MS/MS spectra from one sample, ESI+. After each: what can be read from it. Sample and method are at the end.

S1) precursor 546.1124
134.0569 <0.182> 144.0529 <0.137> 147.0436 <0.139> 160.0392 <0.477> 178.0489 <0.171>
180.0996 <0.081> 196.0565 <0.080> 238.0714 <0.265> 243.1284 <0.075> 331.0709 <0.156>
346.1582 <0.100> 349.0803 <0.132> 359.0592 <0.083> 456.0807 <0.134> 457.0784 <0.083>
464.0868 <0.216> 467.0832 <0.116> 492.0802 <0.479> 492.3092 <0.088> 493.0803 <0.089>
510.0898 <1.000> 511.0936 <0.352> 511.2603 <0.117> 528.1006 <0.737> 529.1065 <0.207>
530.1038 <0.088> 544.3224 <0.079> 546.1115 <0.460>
Tentative composition C27H20N3O10+. tR 517 s.
Structure candidates for C27H19N3O10 [M+H]+, most likely first: O=C(O)c1cc(N=C2C=C(Nc3ccc(O)c(C(=O)O)c3)C(=Nc3ccc(O)c(C(=O)O)c3)C=C2O)ccc1O (0.14); something else (0.86)
Fragment ions: 147.0436 C9H7O2+; 160.0392 C9H6NO2+; 178.0489 C9H8NO3+; 238.0714 C11H12NO5+; 331.0709 C19H11N2O4+; 349.0803 C19H13N2O5+ (loss of C8H7NO5); 456.0807 C24H14N3O7+ (loss of C3H6O3); 464.0868 C26H14N3O6+ (loss of CH6O4); 467.0832 C26H15N2O7+ (loss of CH5NO3); 492.0802 C27H14N3O7+ (loss of 3 H2O); 510.0898 C27H16N3O8+ (loss of 2 H2O); 528.1006 C27H18N3O9+ (loss of H2O); 546.1115 precursor

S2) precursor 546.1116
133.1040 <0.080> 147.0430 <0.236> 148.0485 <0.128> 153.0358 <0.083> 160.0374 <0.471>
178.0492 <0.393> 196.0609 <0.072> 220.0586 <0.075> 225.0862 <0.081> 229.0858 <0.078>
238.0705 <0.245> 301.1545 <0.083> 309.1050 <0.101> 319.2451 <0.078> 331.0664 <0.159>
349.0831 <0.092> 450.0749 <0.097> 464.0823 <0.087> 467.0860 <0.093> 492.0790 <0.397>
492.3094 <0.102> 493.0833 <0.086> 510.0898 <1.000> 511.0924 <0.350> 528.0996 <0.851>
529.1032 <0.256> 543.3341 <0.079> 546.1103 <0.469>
C27H20N3O10+; most likely C27H19N3O10 as [M+H]+. No structure assigned. A better scan would help confirm this. tR 515 s.
Structure candidates for C27H19N3O10 [M+H]+, most likely first: O=C(O)c1cc(N=C2C=C(Nc3ccc(O)c(C(=O)O)c3)C(=Nc3ccc(O)c(C(=O)O)c3)C=C2O)ccc1O (0.13); something else (0.87)
Fragment ions: 147.0430 C9H7O2+; 178.0492 C9H8NO3+; 220.0586 C11H10NO4+; 229.0858 C14H13O3+; 238.0705 C11H12NO5+; 349.0831 C24H13O3+ (loss of C3H7N3O7); 467.0860 C26H15N2O7+ (loss of CH5NO3); 492.0790 C27H14N3O7+ (loss of 3 H2O); 510.0898 C27H16N3O8+ (loss of 2 H2O); 528.0996 C27H18N3O9+ (loss of H2O); 546.1103 precursor

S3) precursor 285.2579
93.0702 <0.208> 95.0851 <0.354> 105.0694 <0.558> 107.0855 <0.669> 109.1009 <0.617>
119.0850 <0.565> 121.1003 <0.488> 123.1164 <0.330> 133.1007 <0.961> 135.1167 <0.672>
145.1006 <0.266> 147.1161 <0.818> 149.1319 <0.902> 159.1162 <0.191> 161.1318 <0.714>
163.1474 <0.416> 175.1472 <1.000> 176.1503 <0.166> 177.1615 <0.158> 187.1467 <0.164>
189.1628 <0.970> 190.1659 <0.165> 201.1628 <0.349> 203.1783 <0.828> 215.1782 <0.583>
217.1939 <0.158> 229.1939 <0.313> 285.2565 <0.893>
[M+H-2H2O]+ of C21H36O2; probably pregnanediol, CC(O)C1CCC2C3CCC4CC(O)CCC4(C)C3CCC12C or a near isomer. tR 509 s.
Structure candidates for C21H36O2 [M+H-2H2O]+, most likely first: pregnanediol, CC(O)C1CCC2C3CCC4CC(O)CCC4(C)C3CCC12C (0.39); something else (0.61)
Fragment ions: 93.0702 C7H9+ (loss of C14H24); 95.0851 C7H11+ (loss of C14H22); 105.0694 C8H9+ (loss of C13H24); 107.0855 C8H11+ (loss of C13H22); 109.1009 C8H13+ (loss of C13H20); 119.0850 C9H11+ (loss of C12H22); 121.1003 C9H13+ (loss of C12H20); 123.1164 C9H15+ (loss of C12H18); 133.1007 C10H13+ (loss of C11H20); 135.1167 C10H15+ (loss of C11H18); 145.1006 C11H13+ (loss of C10H20); 147.1161 C11H15+ (loss of C10H18); 149.1319 C11H17+ (loss of C10H16); 159.1162 C12H15+ (loss of C9H18); 161.1318 C12H17+ (loss of C9H16); 163.1474 C12H19+ (loss of C9H14); 175.1472 C13H19+ (loss of C8H14); 187.1467 C14H19+ (loss of C7H14); 189.1628 C14H21+ (loss of C7H12); 201.1628 C15H21+ (loss of C6H12); 203.1783 C15H23+ (loss of C6H10); 215.1782 C16H23+ (loss of C5H10); 217.1939 C16H25+ (loss of C5H8); 229.1939 C17H25+ (loss of C4H8); 285.2565 precursor

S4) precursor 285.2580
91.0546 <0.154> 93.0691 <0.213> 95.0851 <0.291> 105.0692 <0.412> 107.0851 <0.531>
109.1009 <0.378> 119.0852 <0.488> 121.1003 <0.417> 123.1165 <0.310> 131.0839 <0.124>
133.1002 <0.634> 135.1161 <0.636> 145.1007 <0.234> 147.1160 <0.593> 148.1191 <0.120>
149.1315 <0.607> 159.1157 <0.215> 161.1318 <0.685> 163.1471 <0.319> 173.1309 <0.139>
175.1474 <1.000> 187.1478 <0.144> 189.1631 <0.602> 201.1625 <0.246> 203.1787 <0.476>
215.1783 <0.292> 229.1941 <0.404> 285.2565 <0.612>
[M+H-2H2O]+ of C21H36O2; probably pregnanediol, CC(O)C1CCC2C3CCC4CC(O)CCC4(C)C3CCC12C or a near isomer. tR 511 s.
Structure candidates for C21H36O2 [M+H-2H2O]+, most likely first: pregnanediol, CC(O)C1CCC2C3CCC4CC(O)CCC4(C)C3CCC12C (0.39); something else (0.61)
Fragment ions: 91.0546 C7H7+ (loss of C14H26); 93.0691 C7H9+ (loss of C14H24); 95.0851 C7H11+ (loss of C14H22); 105.0692 C8H9+ (loss of C13H24); 107.0851 C8H11+ (loss of C13H22); 109.1009 C8H13+ (loss of C13H20); 119.0852 C9H11+ (loss of C12H22); 121.1003 C9H13+ (loss of C12H20); 123.1165 C9H15+ (loss of C12H18); 131.0839 C10H11+ (loss of C11H22); 133.1002 C10H13+ (loss of C11H20); 135.1161 C10H15+ (loss of C11H18); 145.1007 C11H13+ (loss of C10H20); 147.1160 C11H15+ (loss of C10H18); 149.1315 C11H17+ (loss of C10H16); 159.1157 C12H15+ (loss of C9H18); 161.1318 C12H17+ (loss of C9H16); 163.1471 C12H19+ (loss of C9H14); 173.1309 C13H17+ (loss of C8H16); 175.1474 C13H19+ (loss of C8H14); 187.1478 C14H19+ (loss of C7H14); 189.1631 C14H21+ (loss of C7H12); 201.1625 C15H21+ (loss of C6H12); 203.1787 C15H23+ (loss of C6H10); 215.1783 C16H23+ (loss of C5H10); 229.1941 C17H25+ (loss of C4H8); 285.2565 precursor

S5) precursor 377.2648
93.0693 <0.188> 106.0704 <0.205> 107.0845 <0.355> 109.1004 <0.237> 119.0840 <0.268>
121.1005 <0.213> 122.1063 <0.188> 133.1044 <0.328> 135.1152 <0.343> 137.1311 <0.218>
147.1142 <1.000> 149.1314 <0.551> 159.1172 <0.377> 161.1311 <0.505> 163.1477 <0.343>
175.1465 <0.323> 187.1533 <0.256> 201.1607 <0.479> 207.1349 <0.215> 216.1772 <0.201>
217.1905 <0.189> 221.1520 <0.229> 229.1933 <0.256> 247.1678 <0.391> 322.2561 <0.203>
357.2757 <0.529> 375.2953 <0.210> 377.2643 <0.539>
Tentative composition C23H37O4+. tR 514 s.

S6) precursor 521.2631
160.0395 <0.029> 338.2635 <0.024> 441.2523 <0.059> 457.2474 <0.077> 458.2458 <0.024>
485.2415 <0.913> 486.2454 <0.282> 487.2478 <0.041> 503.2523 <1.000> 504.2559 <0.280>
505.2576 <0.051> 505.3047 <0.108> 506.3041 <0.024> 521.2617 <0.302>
Tentative composition C30H37N2O6+. tR 517 s.
Structure candidates for C30H36N2O6 [M+H]+, most likely first: Cc1cc(-c2ccc(NC(=O)C3CCCCC3C(=O)O)c(C)c2)ccc1NC(=O)C1CCCCC1C(=O)O (0.12); O=C(O)CC1(CC(=O)Nc2ccc(-c3ccc(NC(=O)CC4(CC(=O)O)CCCC4)cc3)cc2)CCCC1 (0.04); something else (0.84)
Fragment ions: 441.2523 C29H33N2O2+ (loss of CH4O4); 457.2474 C29H33N2O3+ (loss of CH2O2 + H2O); 485.2415 C30H33N2O4+ (loss of 2 H2O); 503.2523 C30H35N2O5+ (loss of H2O); 521.2617 precursor

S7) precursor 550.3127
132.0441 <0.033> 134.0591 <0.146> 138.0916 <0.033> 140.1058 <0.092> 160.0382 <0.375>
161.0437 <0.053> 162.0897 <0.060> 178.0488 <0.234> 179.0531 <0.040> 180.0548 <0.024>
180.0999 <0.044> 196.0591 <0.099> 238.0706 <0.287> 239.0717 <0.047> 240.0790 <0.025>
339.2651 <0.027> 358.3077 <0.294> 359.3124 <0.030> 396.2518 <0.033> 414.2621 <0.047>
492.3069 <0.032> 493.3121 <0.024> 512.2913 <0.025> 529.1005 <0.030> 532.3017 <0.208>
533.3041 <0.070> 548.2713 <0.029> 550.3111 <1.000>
C31H45NNaO6+; most likely C31H45NO6 as [M+Na]+. No structure assigned. Likely class: Steroids and steroid derivatives. A better scan would help confirm this. tR 523 s.
Structure candidates for C31H45NO6 [M+Na]+, most likely first: CC(CCC(=O)Nc1ccc(O)c(C(=O)O)c1)C1CCC2C3CCC4CC(O)CCC4(C)C3CC(O)C12C (in silico) (0.12); CC(CCC(=O)Nc1ccc(O)c(C(=O)O)c1)C1CCC2C3C(O)CC4CC(O)CCC4(C)C3CCC12C (0.04); something else (0.84)
Fragment ions: 132.0441 C8H6NO+; 134.0591 C8H8NO+; 138.0916 C8H12NO+; 140.1058 C8H14NO+; 160.0382 C9H6NO2+; 162.0897 C10H12NO+; 178.0488 C9H8NO3+; 180.0999 C10H14NO2+; 196.0591 C9H10NO4+; 238.0706 C11H12NO5+; 240.0790 C18H10N+; 532.3017 C31H43NNaO5+ (loss of H2O); 550.3111 precursor

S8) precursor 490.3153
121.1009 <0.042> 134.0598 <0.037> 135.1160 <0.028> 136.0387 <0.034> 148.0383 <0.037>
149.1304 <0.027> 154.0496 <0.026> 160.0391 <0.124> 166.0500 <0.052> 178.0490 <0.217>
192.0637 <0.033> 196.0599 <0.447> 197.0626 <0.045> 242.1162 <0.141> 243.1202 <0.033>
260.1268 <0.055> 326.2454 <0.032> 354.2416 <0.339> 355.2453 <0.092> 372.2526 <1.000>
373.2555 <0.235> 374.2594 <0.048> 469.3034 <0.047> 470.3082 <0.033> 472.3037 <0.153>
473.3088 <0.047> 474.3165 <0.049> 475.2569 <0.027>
C28H44NO6+; most likely C28H43NO6 as [M+H]+. No structure assigned. tR 511 s.
Fragment ions: 121.1009 C9H13+; 160.0391 C9H6NO2+; 166.0500 C8H8NO3+; 178.0490 C9H8NO3+; 196.0599 C9H10NO4+; 242.1162 C15H16NO2+; 260.1268 C15H18NO3+; 354.2416 C23H32NO2+ (loss of C5H12O4); 372.2526 C23H34NO3+ (loss of C5H10O3); 472.3037 C28H42NO5+ (loss of H2O)

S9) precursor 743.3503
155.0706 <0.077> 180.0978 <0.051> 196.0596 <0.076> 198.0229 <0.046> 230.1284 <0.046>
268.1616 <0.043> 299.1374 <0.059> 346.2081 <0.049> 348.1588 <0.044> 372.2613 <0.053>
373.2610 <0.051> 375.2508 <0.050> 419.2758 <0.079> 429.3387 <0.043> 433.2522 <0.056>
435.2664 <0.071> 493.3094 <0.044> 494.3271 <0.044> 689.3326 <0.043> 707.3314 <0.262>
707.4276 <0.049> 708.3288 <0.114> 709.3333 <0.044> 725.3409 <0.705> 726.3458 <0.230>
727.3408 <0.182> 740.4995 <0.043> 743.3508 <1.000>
Neutral losses: H2O to 725.3409, 2 H2O to 707.3314. Tentative formulas, best first: C40H50F3N2O8+, score 0.65; C42H51N2O10+, score 0.35. If right, neutral C40H49F3N2O8, [M+H]+. Under C40H50F3N2O8+: fragments: 725.3409 C40H48F3N2O7+, 708.3288 C40H48F2NO8+, 707.3314 C40H46F3N2O6+, 198.0229 C4H8NO8+, 180.0978 C8H13F3N+. tR 520 s.

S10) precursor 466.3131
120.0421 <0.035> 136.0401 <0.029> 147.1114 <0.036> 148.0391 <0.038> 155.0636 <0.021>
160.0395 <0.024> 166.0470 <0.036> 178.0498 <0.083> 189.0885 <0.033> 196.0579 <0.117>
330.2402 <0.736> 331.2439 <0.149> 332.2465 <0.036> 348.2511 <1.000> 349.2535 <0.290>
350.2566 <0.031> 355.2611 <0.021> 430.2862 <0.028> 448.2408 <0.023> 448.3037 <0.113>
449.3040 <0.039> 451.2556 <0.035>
C26H44NO6+; most likely C26H43NO6 as [M+H]+. No structure assigned. Likely class: Benzene and substituted derivatives. tR 526 s.
Fragment ions: 178.0498 C9H8NO3+; 330.2402 C21H32NO2+ (loss of C5H12O4); 348.2511 C21H34NO3+ (loss of C5H10O3); 448.3037 C26H42NO5+ (loss of H2O)

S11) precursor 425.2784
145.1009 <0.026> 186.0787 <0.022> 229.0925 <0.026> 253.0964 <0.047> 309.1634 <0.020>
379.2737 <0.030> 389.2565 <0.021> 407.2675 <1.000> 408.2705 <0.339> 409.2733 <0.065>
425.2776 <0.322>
Tentative composition C26H37N2O3+. tR 519 s.
Fragment ions: 253.0964 C15H13N2O2+ (loss of C11H24O); 407.2675 C26H35N2O2+ (loss of H2O); 425.2776 precursor

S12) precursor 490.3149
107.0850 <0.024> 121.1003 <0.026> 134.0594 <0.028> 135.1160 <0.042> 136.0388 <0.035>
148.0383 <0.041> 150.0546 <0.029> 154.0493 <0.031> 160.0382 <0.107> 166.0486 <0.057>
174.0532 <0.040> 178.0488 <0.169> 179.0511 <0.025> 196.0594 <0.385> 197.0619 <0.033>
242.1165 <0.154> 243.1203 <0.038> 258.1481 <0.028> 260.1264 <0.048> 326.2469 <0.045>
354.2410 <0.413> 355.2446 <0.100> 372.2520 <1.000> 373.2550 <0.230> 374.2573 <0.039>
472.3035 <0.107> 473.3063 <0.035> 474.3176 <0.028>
C28H44NO6+; most likely C28H43NO6 as [M+H]+. No structure assigned. tR 512 s.
Fragment ions: 135.1160 C10H15+; 148.0383 C8H6NO2+; 160.0382 C9H6NO2+; 166.0486 C8H8NO3+; 178.0488 C9H8NO3+; 196.0594 C9H10NO4+; 242.1165 C15H16NO2+; 260.1264 C15H18NO3+; 326.2469 C22H32NO+ (loss of C6H12O5); 354.2410 C23H32NO2+ (loss of C5H12O4); 372.2520 C23H34NO3+ (loss of C5H10O3); 472.3035 C28H42NO5+ (loss of H2O)

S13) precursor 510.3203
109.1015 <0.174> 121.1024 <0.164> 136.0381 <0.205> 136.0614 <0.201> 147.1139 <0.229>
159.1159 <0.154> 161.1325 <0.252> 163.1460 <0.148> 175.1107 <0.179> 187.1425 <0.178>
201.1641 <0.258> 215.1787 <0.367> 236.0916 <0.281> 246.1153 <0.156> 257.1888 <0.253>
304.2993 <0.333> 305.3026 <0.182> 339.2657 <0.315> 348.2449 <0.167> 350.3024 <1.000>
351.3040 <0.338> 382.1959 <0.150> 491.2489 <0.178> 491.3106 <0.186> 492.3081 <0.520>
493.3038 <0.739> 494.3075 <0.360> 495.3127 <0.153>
Tentative composition C31H44NO5+. A better scan would help confirm this. tR 522 s.

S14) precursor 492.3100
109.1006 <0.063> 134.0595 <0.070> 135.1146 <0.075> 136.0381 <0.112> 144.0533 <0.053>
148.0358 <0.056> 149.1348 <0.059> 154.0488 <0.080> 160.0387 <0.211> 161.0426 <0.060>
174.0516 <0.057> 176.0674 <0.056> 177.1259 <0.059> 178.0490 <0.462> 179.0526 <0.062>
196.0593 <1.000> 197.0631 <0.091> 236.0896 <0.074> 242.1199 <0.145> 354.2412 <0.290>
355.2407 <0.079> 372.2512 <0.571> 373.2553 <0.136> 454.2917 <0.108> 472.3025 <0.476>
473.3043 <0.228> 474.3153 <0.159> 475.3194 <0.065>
Tentative composition C31H42NO4+. A better scan would help confirm this. tR 524 s.
Structure candidates for C31H45NO6 [M+H-2H2O]+, most likely first: CC(CCC(=O)Nc1ccc(O)c(C(=O)O)c1)C1CCC2C3CCC4CC(O)CCC4(C)C3CC(O)C12C (in silico) (0.07); CC(CCC(=O)Nc1ccc(O)c(C(=O)O)c1)C1CCC2C3C(O)CC4CC(O)CCC4(C)C3CCC12C (0.03); something else (0.90)
Fragment ions: 109.1006 C8H13+; 134.0595 C8H8NO+; 136.0381 C7H6NO2+; 154.0488 C7H8NO3+; 160.0387 C9H6NO2+; 177.1259 C12H17O+; 178.0490 C9H8NO3+; 196.0593 C9H10NO4+; 236.0896 C12H14NO4+; 354.2412 C23H32NO2+ (loss of C8H10O2); 355.2407 C27H31+ (loss of C4H11NO4); 372.2512 C23H34NO3+ (loss of C8H8O); 454.2917 C28H40NO4+ (loss of C3H2)

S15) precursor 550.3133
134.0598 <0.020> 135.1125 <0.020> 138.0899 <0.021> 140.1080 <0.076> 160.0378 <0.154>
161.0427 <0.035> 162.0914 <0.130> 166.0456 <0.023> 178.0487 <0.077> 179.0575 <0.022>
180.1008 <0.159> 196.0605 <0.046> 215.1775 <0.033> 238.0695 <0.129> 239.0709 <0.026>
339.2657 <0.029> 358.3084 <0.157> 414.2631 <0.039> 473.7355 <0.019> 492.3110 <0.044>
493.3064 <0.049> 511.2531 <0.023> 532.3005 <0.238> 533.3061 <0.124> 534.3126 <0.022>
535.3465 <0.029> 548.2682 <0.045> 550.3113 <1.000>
C31H45NNaO6+; most likely C31H45NO6 as [M+Na]+. No structure assigned. Likely class: Steroids and steroid derivatives. A better scan would help confirm this. tR 521 s.
Structure candidates for C31H45NO6 [M+Na]+, most likely first: CC(CCC(=O)Nc1ccc(O)c(C(=O)O)c1)C1CCC2C3CCC4CC(O)CCC4(C)C3CC(O)C12C (in silico) (0.13); CC(CCC(=O)Nc1ccc(O)c(C(=O)O)c1)C1CCC2C3C(O)CC4CC(O)CCC4(C)C3CCC12C (0.04); something else (0.83)
Fragment ions: 134.0598 C8H8NO+; 138.0899 C8H12NO+; 160.0378 C9H6NO2+; 162.0914 C10H12NO+; 166.0456 C6H9NNaO3+; 178.0487 C9H8NO3+; 180.1008 C10H14NO2+; 196.0605 C9H10NO4+; 238.0695 C11H12NO5+; 414.2631 C25H36NO4+ (loss of C6H9NaO2); 492.3110 C31H42NO4+ (loss of H3NaO2); 532.3005 C31H43NNaO5+ (loss of H2O); 533.3061 C31H44NNaO5+•; 550.3113 precursor

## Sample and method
Organisms in the study include: Homo sapiens, Rattus norvegicus
Mass spectrometer: maXis
Preparation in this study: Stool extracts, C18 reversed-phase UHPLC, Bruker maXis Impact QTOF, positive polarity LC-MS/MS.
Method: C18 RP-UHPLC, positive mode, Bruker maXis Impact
Material: stool
Project: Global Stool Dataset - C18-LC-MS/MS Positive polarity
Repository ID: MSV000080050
